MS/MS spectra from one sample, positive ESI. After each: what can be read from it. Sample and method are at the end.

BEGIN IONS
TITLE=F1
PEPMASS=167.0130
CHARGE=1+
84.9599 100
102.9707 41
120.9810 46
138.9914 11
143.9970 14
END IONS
Likely inorganic or metal-containing ion. (p = 0.80). Observed at 1.6 min.

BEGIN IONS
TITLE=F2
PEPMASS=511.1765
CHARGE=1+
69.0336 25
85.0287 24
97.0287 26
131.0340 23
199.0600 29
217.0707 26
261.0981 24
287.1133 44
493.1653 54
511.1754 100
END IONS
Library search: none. Tentative formulas, best first: C19H31N2O14+ (100% of fragment height). If C19H31N2O14+: fragment formulas: 493.1653 C19H29N2O13+, 287.1133 C13H19O7+, 261.0981 C11H17O7+, 217.0707 C9H13O6+, 199.0600 C9H11O5+, 131.0340 C5H7O4+, 97.0287 C5H5O2+, 85.0287 C4H5O2+, 69.0336 C4H5O+. Losses from the precursor: H2O to 493.1653. Observed at 1.6 min.

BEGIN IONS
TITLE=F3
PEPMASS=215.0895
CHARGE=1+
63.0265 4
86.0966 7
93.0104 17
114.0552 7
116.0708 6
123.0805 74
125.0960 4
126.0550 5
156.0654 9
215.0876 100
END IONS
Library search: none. Formula: undetermined. Observed at 1.6 min.

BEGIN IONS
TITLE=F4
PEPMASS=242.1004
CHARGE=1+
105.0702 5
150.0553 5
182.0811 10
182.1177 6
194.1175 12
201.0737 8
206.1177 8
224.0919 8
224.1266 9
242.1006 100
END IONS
Ion formula probably C9H17NNaO5+. A better scan would help confirm this. Observed at 1.6 min.

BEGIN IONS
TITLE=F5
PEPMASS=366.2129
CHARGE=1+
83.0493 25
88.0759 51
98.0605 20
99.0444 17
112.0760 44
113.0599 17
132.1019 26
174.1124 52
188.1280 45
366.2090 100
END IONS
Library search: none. Tentative formulas, best first: C16H32NO8+ (100% of fragment height). If C16H32NO8+: fragment formulas: 188.1280 C9H18NO3+, 174.1124 C8H16NO3+, 113.0599 C6H9O2+, 99.0444 C5H7O2+, 83.0493 C5H7O+. Observed at 1.7 min.

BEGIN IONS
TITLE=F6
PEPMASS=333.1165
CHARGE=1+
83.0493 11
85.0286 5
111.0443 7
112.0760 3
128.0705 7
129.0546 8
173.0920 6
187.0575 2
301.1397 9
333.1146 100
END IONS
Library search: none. Formula: undetermined. Losses from the precursor: C6H10O4 to 187.0575. By mass alone: 173.0920 C7H13N2O3+, 129.0546 C6H9O3+, 112.0760 C6H10NO+, 111.0443 C6H7O2+, 85.0286 C4H5O2+, 83.0493 C5H7O+. Observed at 1.7 min.

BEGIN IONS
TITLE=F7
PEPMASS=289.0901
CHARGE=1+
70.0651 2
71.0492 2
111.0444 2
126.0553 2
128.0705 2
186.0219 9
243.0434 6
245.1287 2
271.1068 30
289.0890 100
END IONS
Ion formula probably C10H18NaO8+. Another ion of the same compound would help confirm this. Observed at 1.7 min.

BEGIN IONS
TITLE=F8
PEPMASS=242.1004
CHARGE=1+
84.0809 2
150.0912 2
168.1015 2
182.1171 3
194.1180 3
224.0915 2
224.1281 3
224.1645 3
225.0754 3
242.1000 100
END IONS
Ion formula C9H17NNaO5+; adduct and structure open. Another ion of the same compound would help confirm this. Observed at 1.8 min.

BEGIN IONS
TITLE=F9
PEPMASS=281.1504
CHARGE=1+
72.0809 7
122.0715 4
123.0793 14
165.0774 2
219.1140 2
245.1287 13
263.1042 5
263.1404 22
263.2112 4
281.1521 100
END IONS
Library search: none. Formula: undetermined. Losses from the precursor: H2O to 263.1404, 2 H2O to 245.1287. By mass alone: 122.0715 C6H8N3+, 72.0809 C4H10N+. Observed at 1.9 min.

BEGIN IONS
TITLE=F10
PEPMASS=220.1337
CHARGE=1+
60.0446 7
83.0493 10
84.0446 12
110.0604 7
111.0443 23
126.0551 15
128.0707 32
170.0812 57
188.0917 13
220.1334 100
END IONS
C13H18NO2+; most likely C13H17NO2 as [M+H]+. No structure assigned. (p = 0.78). Observed at 1.9 min.
Assigned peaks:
m/z 60.0446 C2H6NO+ (loss of C11H12O)
m/z 83.0493 C5H7O+ (loss of C8H11NO)
m/z 84.0446 C4H6NO+ (loss of C9H12O)
m/z 110.0604 C6H8NO+ (loss of C7H10O)
m/z 111.0443 C6H7O2+ (loss of C7H11N)
m/z 126.0551 C6H8NO2+ (loss of C7H10)
m/z 128.0707 C6H10NO2+ (loss of C7H8)
m/z 220.1334 precursor

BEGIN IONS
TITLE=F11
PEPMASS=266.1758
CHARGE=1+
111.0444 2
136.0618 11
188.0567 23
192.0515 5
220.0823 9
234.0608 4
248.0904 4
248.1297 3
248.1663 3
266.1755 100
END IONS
Ion formula probably C15H24NO3+. A better scan would help confirm this. Observed at 1.9 min.

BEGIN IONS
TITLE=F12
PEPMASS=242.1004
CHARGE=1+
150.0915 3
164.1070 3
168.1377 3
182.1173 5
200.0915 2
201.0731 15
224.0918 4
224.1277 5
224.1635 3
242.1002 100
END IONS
Ion formula C9H17NNaO5+; adduct and structure open. Another ion of the same compound would help confirm this. Observed at 2.0 min.

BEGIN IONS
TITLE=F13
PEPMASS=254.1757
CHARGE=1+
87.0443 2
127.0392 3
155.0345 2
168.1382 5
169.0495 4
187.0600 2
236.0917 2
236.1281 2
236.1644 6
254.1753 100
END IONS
C14H24NO3+; most likely C14H23NO3 as [M+H]+. No structure assigned. (p = 0.71). Observed at 2.0 min.
Assigned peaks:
m/z 87.0443 C4H7O2+ (loss of C10H17NO)
m/z 127.0392 C6H7O3+ (loss of C8H17N)
m/z 168.1382 C10H18NO+ (loss of C4H6O2)
m/z 236.1644 C14H22NO2+ (loss of H2O)
m/z 254.1753 precursor

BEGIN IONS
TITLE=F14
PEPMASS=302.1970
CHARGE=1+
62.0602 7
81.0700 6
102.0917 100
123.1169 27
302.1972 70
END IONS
[M+H]+ of C15H27NO5; best candidate, uncertain: CC1(C)CC(OC(=O)CCC(=O)O)CC(C)(C)N1CCO. (p = 0.65). Observed at 2.0 min.
Assigned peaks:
m/z 62.0602 C2H8NO+
m/z 81.0700 C6H9+
m/z 102.0917 C5H12NO+
m/z 123.1169 C9H15+ (loss of C6H13NO5)
m/z 302.1972 precursor
Structure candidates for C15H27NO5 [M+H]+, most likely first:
0.65 CC1(C)CC(OC(=O)CCC(=O)O)CC(C)(C)N1CCO
0.05 CC1(C)CC(O)CC(C)(C)N1CCOC(=O)CCC(=O)O
0.04 CCON1C(C)(C)CC(OC(=O)CCC(=O)O)CC1(C)C
0.03 CC(O)N1C(C)(C)CC(OC(=O)CCC(=O)O)CC1(C)C
0.23 other

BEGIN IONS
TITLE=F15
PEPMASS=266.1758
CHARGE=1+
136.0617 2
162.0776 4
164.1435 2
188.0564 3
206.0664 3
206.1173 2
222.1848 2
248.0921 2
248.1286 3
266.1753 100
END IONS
Ion formula probably C15H24NO3+. Observed at 2.1 min.

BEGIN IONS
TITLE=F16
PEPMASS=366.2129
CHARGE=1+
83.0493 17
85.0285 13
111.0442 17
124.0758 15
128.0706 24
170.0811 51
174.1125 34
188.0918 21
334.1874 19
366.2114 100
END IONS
C16H32NO8+; most likely C16H31NO8 as [M+H]+. No structure assigned. (p = 0.72). Observed at 2.1 min.
Assigned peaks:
m/z 83.0493 C5H7O+
m/z 85.0285 C4H5O2+
m/z 111.0442 C6H7O2+
m/z 124.0758 C7H10NO+
m/z 128.0706 C6H10NO2+
m/z 170.0811 C8H12NO3+ (loss of C8H20O5)
m/z 174.1125 C8H16NO3+ (loss of C8H16O5)
m/z 188.0918 C8H14NO4+ (loss of C8H18O4)
m/z 334.1874 C15H28NO7+ (loss of CH4O)
m/z 366.2114 precursor

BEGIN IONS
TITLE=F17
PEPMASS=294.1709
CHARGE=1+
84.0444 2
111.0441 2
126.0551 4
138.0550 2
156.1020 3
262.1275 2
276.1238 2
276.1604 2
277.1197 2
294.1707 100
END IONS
Ion formula probably C16H24NO4+. (p = 0.84). Observed at 2.1 min.
Assigned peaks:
m/z 84.0444 C4H6NO+
m/z 111.0441 C6H7O2+ (loss of C10H17NO2)
m/z 126.0551 C6H8NO2+ (loss of C10H16O2)
m/z 138.0550 C7H8NO2+ (loss of C9H16O2)
m/z 156.1020 C8H14NO2+ (loss of C8H10O2)
m/z 276.1604 C16H22NO3+ (loss of H2O)
m/z 294.1707 precursor

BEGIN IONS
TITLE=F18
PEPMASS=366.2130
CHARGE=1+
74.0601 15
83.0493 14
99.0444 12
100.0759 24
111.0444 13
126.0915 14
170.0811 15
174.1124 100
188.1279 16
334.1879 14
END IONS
C16H32NO8+; most likely C16H31NO8 as [M+H]+. No structure assigned. Class: Organooxygen compounds. (p = 0.88). Observed at 2.2 min.
Assigned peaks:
m/z 74.0601 C3H8NO+
m/z 83.0493 C5H7O+
m/z 99.0444 C5H7O2+
m/z 100.0759 C5H10NO+
m/z 111.0444 C6H7O2+
m/z 126.0915 C7H12NO+
m/z 170.0811 C8H12NO3+ (loss of C8H20O5)
m/z 174.1124 C8H16NO3+ (loss of C8H16O5)
m/z 188.1279 C9H18NO3+ (loss of C7H14O5)
m/z 334.1879 C15H28NO7+ (loss of CH4O)

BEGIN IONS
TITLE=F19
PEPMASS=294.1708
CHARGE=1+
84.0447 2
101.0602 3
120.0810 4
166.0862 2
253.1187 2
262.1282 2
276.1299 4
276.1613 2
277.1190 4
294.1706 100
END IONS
Ion formula probably C16H24NO4+. (p = 0.51). Observed at 2.3 min.
Assigned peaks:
m/z 84.0447 C4H6NO+
m/z 101.0602 C5H9O2+ (loss of C11H15NO2)
m/z 120.0810 C8H10N+ (loss of C8H14O4)
m/z 166.0862 C9H12NO2+ (loss of C7H12O2)
m/z 294.1706 precursor

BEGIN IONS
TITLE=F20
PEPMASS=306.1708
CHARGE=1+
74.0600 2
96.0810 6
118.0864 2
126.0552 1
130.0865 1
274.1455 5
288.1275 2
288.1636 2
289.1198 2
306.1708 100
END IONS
C17H24NO4+; most likely C17H23NO4 as [M+H]+. No structure assigned. (p = 0.76). Observed at 2.3 min.
Assigned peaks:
m/z 74.0600 C3H8NO+
m/z 96.0810 C6H10N+
m/z 118.0864 C5H12NO2+ (loss of C12H12O2)
m/z 126.0552 C6H8NO2+ (loss of C11H16O2)
m/z 130.0865 C6H12NO2+ (loss of C11H12O2)
m/z 306.1708 precursor
Structure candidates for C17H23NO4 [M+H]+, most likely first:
0.41 COC1CC=C2CCN3CCCC4(O)COC(=O)C=C4C23C1
0.06 COC1CC=C2CCN3CCCC4(CO)OC(=O)C=C4C23C1
0.53 other

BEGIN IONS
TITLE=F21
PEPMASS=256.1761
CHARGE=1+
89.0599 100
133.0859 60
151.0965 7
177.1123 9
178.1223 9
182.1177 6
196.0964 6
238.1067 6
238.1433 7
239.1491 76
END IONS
Likely pentaethylene glycol, OCCOCCOCCOCCOCCO (C10H22O6, [M+NH4]+). Class: Organooxygen compounds. (p = 0.89). Observed at 2.5 min.
Assigned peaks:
m/z 89.0599 C4H9O2+ (loss of C6H17NO4)
m/z 133.0859 C6H13O3+ (loss of C4H13NO3)
m/z 151.0965 C6H15O4+ (loss of C4H11NO2)
m/z 177.1123 C8H17O4+ (loss of C2H9NO2)
m/z 239.1491 C10H23O6+ (loss of NH3)
Structure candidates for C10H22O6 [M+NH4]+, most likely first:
0.89 pentaethylene glycol, OCCOCCOCCOCCOCCO
0.11 other

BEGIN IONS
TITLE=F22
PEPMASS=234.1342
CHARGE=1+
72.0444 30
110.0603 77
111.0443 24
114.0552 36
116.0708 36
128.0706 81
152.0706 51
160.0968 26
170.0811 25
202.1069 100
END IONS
[M+H]+ of C10H19NO5; a weak lead is N-(4-hydroxy-5,6-dimethoxy-2-methyloxan-3-yl)acetamide, COC1OC(C)C(NC(C)=O)C(O)C1OC or something close to it. Class: Organooxygen compounds. (p = 0.51). Observed at 2.6 min.
Assigned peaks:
m/z 72.0444 C3H6NO+ (loss of C7H14O4)
m/z 110.0603 C6H8NO+ (loss of C4H12O4)
m/z 111.0443 C6H7O2+ (loss of C4H13NO3)
m/z 114.0552 C5H8NO2+ (loss of C5H12O3)
m/z 116.0708 C5H10NO2+ (loss of C5H10O3)
m/z 128.0706 C6H10NO2+ (loss of C4H10O3)
m/z 152.0706 C8H10NO2+ (loss of C2H10O3)
m/z 160.0968 C7H14NO3+ (loss of C3H6O2)
m/z 170.0811 C8H12NO3+ (loss of C2H8O2)
m/z 202.1069 C9H16NO4+ (loss of CH4O)

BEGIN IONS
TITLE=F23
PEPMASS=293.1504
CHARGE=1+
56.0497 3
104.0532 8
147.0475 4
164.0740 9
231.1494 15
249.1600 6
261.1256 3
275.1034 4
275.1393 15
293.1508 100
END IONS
Ion formula probably C15H21N2O4+. (p = 0.52). Observed at 2.6 min.
Assigned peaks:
m/z 56.0497 C3H6N+
m/z 231.1494 C14H19N2O+ (loss of CH2O3)
m/z 249.1600 C14H21N2O2+ (loss of CO2)
m/z 275.1393 C15H19N2O3+ (loss of H2O)
m/z 293.1508 precursor

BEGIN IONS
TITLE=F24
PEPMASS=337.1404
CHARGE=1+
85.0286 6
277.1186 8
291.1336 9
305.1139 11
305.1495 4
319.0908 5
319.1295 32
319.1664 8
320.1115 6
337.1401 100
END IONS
Ion formula probably C16H21N2O6+. (p = 0.81). Observed at 2.6 min.
Assigned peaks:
m/z 85.0286 C4H5O2+
m/z 277.1186 C14H17N2O4+ (loss of C2H4O2)
m/z 291.1336 C15H19N2O4+ (loss of CH2O2)
m/z 305.1139 C15H17N2O5+ (loss of CH4O)
m/z 319.1295 C16H19N2O5+ (loss of H2O)
m/z 337.1401 precursor

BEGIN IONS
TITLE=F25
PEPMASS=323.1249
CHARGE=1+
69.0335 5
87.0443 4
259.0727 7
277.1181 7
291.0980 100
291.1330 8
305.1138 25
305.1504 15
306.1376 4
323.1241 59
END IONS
Ion formula probably C15H19N2O6+. (p = 0.53). Observed at 2.7 min.
Assigned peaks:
m/z 69.0335 C4H5O+
m/z 87.0443 C4H7O2+
m/z 259.0727 C13H11N2O4+ (loss of C2H8O2)
m/z 277.1181 C14H17N2O4+ (loss of CH2O2)
m/z 291.0980 C14H15N2O5+ (loss of CH4O)
m/z 305.1138 C15H17N2O5+ (loss of H2O)
m/z 323.1241 precursor

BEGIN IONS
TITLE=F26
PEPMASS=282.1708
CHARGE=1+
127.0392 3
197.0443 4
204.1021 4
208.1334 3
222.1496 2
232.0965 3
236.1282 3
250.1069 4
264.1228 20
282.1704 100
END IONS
C15H24NO4+; most likely C15H23NO4 as [M+H]+. No structure assigned. Observed at 2.7 min.

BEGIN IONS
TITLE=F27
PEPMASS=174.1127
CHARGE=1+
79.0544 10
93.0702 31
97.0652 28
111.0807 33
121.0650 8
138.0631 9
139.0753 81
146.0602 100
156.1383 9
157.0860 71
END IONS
C8H16NO3+; most likely C8H12O3 as [M+NH4]+. No structure assigned. (p = 0.94). Observed at 2.8 min.
Assigned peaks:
m/z 79.0544 C6H7+ (loss of C2H9NO3)
m/z 93.0702 C7H9+ (loss of CH7NO3)
m/z 97.0652 C6H9O+ (loss of C2H7NO2)
m/z 111.0807 C7H11O+ (loss of CH5NO2)
m/z 121.0650 C8H9O+ (loss of 2 H2O + NH3)
m/z 139.0753 C8H11O2+ (loss of H2O + NH3)
m/z 157.0860 C8H13O3+ (loss of NH3)

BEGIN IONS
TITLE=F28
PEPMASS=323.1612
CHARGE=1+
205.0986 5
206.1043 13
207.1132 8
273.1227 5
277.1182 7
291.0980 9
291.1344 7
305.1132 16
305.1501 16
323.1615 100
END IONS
Ion formula probably C16H23N2O5+. (p = 0.88). Observed at 2.8 min.
Assigned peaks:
m/z 206.1043 C11H14N2O2+•
m/z 207.1132 C11H15N2O2+ (loss of C5H8O3)
m/z 273.1227 C15H17N2O3+ (loss of CH6O2)
m/z 277.1182 C14H17N2O4+ (loss of C2H6O)
m/z 291.1344 C15H19N2O4+ (loss of CH4O)
m/z 305.1501 C16H21N2O4+ (loss of H2O)
m/z 323.1615 precursor

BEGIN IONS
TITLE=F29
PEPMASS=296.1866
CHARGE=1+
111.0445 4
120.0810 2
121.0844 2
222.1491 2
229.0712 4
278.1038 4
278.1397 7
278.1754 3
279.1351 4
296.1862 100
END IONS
Ion formula C16H26NO4+; adduct and structure open. A better scan would help confirm this. Observed at 2.8 min.

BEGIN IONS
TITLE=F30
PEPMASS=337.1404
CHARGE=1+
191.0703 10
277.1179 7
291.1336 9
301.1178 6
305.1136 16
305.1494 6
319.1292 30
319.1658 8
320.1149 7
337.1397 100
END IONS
Ion formula probably C16H21N2O6+. (p = 0.81). Observed at 2.9 min.
Assigned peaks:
m/z 191.0703 C11H11O3+ (loss of C5H10N2O3)
m/z 277.1179 C14H17N2O4+ (loss of C2H4O2)
m/z 291.1336 C15H19N2O4+ (loss of CH2O2)
m/z 301.1178 C16H17N2O4+ (loss of 2 H2O)
m/z 305.1136 C15H17N2O5+ (loss of CH4O)
m/z 319.1292 C16H19N2O5+ (loss of H2O)
m/z 337.1397 precursor

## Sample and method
Listed for the study as a whole: environmental samples, Synechococcus
Mass spectrometer: Q Exactive
Method: positive mode, Q Exactive, MS2 DDA
Material: marine DOM extract with 15 ug/mL algae extract added
Title: DOM LCMS Interlab Ring Trial - Lab 2
